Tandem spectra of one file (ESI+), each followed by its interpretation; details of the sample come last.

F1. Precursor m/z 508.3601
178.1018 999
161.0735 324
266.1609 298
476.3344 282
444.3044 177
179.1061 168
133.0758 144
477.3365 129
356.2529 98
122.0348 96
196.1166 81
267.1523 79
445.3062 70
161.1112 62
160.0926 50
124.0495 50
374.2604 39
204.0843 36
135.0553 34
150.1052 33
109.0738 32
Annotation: Fragments with one fitting formula: 133.0758 C8H9N2+, 122.0348 C5H4N3O+. RT = 3.4 min

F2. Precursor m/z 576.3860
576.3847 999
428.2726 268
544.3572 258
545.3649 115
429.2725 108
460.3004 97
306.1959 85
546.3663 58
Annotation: Precursor loses CH4O to 544.3572. Candidate ion formulas, none certain: C28H54N3O9+ 0.23. RT = 3.7 min

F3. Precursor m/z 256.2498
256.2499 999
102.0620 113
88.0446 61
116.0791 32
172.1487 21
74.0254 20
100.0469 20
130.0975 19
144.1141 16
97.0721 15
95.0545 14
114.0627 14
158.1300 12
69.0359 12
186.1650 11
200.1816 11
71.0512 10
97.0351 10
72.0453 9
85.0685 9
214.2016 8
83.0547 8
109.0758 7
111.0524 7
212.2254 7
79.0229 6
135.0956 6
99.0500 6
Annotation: No annotation. RT = 4.2 min

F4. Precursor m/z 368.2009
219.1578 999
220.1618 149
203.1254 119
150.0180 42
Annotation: Candidate ion formulas, none certain: C18H30N3O3S+ 0.26. RT = 4.6 min

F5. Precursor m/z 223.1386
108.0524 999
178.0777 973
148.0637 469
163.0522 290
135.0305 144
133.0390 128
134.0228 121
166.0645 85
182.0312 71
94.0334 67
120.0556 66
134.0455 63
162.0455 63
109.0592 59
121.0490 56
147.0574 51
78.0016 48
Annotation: No annotation. RT = 0.3 min

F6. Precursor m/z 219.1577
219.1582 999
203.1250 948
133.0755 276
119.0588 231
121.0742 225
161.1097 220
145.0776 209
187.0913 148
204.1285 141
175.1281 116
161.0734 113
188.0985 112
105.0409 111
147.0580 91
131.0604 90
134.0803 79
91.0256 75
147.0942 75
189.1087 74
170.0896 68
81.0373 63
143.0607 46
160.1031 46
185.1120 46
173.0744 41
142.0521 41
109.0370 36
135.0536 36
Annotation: No confident match or formula. RT = 0.5 min

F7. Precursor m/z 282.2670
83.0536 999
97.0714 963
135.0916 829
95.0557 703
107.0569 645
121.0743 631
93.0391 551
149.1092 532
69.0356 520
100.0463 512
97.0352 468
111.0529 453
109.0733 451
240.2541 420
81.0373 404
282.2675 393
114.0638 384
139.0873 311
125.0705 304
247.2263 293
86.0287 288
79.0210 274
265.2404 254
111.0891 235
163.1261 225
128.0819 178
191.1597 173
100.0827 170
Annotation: Precursor loses NH3 to 265.2404. RT = 4.4 min

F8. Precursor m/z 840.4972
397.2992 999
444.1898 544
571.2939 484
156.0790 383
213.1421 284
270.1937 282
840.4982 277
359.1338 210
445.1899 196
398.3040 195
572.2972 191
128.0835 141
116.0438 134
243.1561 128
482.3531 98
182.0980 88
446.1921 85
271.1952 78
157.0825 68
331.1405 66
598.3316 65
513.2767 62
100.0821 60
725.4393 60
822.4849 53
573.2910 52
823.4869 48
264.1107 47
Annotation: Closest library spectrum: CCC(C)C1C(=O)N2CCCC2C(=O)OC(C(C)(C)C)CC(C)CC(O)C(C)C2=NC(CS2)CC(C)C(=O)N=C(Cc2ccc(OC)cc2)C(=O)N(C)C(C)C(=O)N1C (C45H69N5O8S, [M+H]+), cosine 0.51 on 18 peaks; too weak to name it. RT = 3.5 min

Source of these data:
Mass spectrometer: impact HD
Run type: pooled QC
Study: Moorena bouillonii extracts
